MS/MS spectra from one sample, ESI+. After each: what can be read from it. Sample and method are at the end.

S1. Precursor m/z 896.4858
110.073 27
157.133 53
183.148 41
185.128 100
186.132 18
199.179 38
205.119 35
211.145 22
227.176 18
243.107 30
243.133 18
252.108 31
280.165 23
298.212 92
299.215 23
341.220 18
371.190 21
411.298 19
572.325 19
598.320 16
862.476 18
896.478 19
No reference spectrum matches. No formula scored well. Retention time: 4.4 min.

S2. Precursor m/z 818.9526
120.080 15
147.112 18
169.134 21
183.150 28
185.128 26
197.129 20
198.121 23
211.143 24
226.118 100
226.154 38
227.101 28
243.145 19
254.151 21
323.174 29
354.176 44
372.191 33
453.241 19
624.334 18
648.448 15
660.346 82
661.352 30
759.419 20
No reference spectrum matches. No formula scored well. Low-mass fragments fit 169.134 C9H17N2O+, 147.112 C6H15N2O2+. Retention time: 4.3 min.

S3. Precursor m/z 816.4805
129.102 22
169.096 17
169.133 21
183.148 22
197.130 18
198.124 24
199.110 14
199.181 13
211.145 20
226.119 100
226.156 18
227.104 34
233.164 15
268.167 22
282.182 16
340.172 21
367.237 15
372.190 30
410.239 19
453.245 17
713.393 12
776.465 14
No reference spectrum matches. No formula scored well. Low-mass fragments fit 129.102 C6H13N2O+. Retention time: 4.3 min.

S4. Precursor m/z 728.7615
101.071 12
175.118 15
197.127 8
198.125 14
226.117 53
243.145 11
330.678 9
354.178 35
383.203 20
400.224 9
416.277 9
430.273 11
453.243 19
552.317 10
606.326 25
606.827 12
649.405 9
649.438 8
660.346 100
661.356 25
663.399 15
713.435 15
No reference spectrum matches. No formula scored well. Low-mass fragments fit 101.071 C4H9N2O+. Retention time: 3.6 min.

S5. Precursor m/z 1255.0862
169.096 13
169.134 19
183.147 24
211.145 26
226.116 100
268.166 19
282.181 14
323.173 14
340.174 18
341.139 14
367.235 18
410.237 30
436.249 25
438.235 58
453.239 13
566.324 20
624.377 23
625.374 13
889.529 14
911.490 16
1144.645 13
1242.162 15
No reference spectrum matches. No formula scored well. Low-mass fragments fit 169.134 C9H17N2O+. Retention time: 4.9 min.

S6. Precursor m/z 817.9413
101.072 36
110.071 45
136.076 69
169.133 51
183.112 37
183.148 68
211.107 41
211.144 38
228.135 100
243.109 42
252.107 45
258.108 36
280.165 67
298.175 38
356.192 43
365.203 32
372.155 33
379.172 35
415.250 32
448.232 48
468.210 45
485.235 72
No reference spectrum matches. No formula scored well. Low-mass fragments fit 136.076 C8H10NO+, 110.071 C5H8N3+. Possible markers: 136.076 (tyrosine immonium), 110.071 (histidine immonium). Retention time: 4.1 min.

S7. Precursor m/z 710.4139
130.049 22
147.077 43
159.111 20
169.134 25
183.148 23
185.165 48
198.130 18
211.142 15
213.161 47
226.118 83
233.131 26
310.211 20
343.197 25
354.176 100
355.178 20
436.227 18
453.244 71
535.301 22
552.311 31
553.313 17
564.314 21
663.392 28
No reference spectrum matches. No formula scored well. Low-mass fragments fit 169.134 C9H17N2O+, 147.077 C5H11N2O3+. Retention time: 3.8 min.

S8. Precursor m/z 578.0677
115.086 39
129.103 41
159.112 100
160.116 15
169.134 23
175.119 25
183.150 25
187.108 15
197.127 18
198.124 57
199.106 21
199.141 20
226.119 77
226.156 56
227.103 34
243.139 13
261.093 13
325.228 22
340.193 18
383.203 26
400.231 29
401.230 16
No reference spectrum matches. No formula scored well. Low-mass fragments fit 169.134 C9H17N2O+, 129.103 C6H13N2O+, 115.086 C5H11N2O+. Retention time: 3.6 min.

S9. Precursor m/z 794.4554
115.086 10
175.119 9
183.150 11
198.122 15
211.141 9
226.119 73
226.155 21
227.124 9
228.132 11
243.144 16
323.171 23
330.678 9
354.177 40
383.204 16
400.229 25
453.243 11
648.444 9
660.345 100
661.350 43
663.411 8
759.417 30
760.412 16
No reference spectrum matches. No formula scored well. Neutral losses: H2O + NH3 to 759.417. Low-mass fragments fit 115.086 C5H11N2O+. Retention time: 4.1 min.

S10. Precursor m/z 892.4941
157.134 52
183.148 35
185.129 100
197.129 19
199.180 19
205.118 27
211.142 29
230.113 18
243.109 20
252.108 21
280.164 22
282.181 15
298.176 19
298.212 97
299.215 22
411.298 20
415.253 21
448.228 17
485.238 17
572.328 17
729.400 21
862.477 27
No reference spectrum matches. No formula scored well. Low-mass fragments fit 157.134 C8H17N2O+. Retention time: 4.3 min.

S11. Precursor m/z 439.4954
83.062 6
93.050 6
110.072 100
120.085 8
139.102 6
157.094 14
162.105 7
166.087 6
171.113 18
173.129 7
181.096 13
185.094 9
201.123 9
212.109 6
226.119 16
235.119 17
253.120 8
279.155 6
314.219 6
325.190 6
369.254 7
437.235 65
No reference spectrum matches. No formula scored well. Low-mass fragments fit 173.129 C8H17N2O2+, 171.113 C8H15N2O2+, 166.087 C9H12NO2+. Retention time: 3.0 min.

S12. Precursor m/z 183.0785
80.977 13
84.961 6
98.984 100 H4O4P+ (loss of C6H12)
99.011 10
117.073 6
120.950 6
134.941 5
136.931 6
[M+H]+ of C6H15O4P, probably Triethyl phosphate, CCOP(=O)(OCC)OCC. Class: Organic phosphoric acids and derivatives. Confidence 0.76. Retention time: 3.6 min.
Chance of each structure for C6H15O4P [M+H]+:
Triethyl phosphate, CCOP(=O)(OCC)OCC (76%)
not listed (24%)

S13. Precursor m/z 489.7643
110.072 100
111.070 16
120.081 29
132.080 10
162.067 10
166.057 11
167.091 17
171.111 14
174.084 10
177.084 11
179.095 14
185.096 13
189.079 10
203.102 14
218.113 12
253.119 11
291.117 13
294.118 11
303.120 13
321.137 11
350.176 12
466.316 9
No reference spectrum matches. No formula scored well. Low-mass fragments fit 120.081 C8H10N+. Possible markers: 120.081 (phenylalanine immonium). Retention time: 3.0 min.

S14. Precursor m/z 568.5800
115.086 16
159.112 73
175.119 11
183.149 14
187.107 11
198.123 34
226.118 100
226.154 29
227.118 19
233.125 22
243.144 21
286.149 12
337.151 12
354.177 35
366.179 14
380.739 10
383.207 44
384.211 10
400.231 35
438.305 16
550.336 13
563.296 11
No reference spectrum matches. No formula scored well. Low-mass fragments fit 115.086 C5H11N2O+. Retention time: 3.7 min.

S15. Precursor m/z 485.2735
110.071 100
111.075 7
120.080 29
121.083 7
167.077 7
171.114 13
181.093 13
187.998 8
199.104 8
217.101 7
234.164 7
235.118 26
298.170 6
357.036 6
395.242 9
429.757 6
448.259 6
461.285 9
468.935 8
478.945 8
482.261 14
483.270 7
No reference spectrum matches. No formula scored well. Low-mass fragments fit 120.080 C8H10N+, 110.071 C5H8N3+. Possible markers: 120.080 (phenylalanine immonium), 110.071 (histidine immonium). Retention time: 3.1 min.

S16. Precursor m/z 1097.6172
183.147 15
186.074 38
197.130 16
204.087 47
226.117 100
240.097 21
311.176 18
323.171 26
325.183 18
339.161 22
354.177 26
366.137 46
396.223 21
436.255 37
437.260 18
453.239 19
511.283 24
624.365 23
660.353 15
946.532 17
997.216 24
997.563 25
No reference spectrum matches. No formula scored well. Retention time: 4.5 min.

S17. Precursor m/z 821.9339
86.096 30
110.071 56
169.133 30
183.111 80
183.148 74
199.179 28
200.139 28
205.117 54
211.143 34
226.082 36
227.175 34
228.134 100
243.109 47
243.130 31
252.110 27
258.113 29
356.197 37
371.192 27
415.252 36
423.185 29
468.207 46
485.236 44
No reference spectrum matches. No formula scored well. Low-mass fragments fit 110.071 C5H8N3+, 86.096 C5H12N+. Possible markers: 110.071 (histidine immonium), 86.096 (leucine or isoleucine immonium). Retention time: 4.1 min.

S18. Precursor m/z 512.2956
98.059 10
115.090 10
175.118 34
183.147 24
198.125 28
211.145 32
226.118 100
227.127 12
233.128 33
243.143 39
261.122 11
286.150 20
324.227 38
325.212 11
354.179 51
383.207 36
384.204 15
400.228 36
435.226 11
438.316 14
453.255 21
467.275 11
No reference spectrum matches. No formula scored well. Neutral losses: CH3NO to 467.275. Retention time: 3.6 min.

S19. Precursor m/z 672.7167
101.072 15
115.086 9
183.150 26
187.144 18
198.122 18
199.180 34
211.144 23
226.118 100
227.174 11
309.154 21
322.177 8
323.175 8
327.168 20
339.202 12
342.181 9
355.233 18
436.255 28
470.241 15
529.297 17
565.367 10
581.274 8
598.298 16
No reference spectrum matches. No formula scored well. Low-mass fragments fit 115.086 C5H11N2O+, 101.072 C4H9N2O+. Retention time: 4.1 min.

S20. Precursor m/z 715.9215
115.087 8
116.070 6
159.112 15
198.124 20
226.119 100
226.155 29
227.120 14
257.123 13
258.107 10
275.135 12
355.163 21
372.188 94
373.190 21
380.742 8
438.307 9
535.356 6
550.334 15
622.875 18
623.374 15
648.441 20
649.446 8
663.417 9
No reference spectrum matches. No formula scored well. Low-mass fragments fit 116.070 C5H10NO2+, 115.087 C5H11N2O+. Retention time: 3.4 min.

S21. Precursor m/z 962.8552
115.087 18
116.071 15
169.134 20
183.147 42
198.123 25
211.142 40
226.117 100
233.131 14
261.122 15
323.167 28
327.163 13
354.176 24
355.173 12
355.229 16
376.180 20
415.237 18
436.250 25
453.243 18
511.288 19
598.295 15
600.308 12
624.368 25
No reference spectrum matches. No formula scored well. Low-mass fragments fit 169.134 C9H17N2O+, 116.071 C5H10NO2+, 115.087 C5H11N2O+. Retention time: 4.7 min.

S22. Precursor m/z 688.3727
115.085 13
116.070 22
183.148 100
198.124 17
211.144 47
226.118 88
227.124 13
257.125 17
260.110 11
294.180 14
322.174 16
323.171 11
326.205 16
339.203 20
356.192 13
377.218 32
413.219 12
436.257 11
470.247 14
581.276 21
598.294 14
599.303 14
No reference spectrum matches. No formula scored well. Low-mass fragments fit 116.070 C5H10NO2+. Retention time: 3.6 min.

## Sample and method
Source: Homo sapiens
Mass spectrometer: maXis
Method: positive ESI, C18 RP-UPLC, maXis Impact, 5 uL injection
Clinical group: healthy
Material: breast milk
Extract: methanol-water (4:1)
Keywords: breast milk, GNPS, SEED CMI
